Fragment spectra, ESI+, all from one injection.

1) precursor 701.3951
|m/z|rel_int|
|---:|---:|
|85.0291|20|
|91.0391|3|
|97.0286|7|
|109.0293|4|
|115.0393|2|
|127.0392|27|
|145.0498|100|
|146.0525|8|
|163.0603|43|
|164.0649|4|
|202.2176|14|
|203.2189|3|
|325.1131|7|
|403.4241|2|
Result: Tentative composition C32H61O16+. Eluted at 6.1 min.
Peaks:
m/z 85.0291 C4H5O2+
m/z 97.0286 C5H5O2+
m/z 109.0293 C6H5O2+
m/z 127.0392 C6H7O3+
m/z 145.0498 C6H9O4+
m/z 163.0603 C6H11O5+
m/z 325.1131 C12H21O10+

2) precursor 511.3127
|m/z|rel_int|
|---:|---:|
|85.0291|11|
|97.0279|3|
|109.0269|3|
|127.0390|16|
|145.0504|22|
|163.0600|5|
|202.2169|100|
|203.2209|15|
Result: Ion formula C24H47O11+; adduct and structure open. Some main peaks are unassigned, so the spectrum may be mixed. Eluted at 6.1 min.

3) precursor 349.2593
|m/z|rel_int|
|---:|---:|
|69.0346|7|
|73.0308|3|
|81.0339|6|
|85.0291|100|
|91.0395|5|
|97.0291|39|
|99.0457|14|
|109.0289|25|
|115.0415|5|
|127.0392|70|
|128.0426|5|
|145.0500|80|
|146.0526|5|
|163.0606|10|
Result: Tentatively Lauryl glucoside, CCCCCCCCCCCCOC1OC(CO)C(O)C(O)C1O or a related isomer (C18H36O6, [M+H]+). Class: Fatty Acyls. Eluted at 6.3 min.
Peaks:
m/z 69.0346 C4H5O+
m/z 81.0339 C5H5O+
m/z 85.0291 C4H5O2+
m/z 91.0395 C3H7O3+
m/z 97.0291 C5H5O2+
m/z 109.0289 C6H5O2+
m/z 127.0392 C6H7O3+
m/z 145.0500 C6H9O4+
m/z 163.0606 C6H11O5+
Ranked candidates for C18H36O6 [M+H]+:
Lauryl glucoside, CCCCCCCCCCCCOC1OC(CO)C(O)C(O)C1O, p=0.61
2-dodecan-2-yloxy-6-(hydroxymethyl)oxane-3,4,5-triol, CCCCCCCCCCC(C)OC1OC(CO)C(O)C(O)C1O, p=0.04
2-[(1R)-1,2-dihydroxyethyl]-5-dodecoxyoxolane-3,4-diol, CCCCCCCCCCCCOC1OC(C(O)CO)C(O)C1O, p=0.04
not listed, p=0.31

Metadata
Source given for the study: food metagenome
Mass spectrometer: maXis
Method: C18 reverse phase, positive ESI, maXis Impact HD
Extract: ethanol-water (9:1)
Title: GFOP - Food - Plate1-26;28
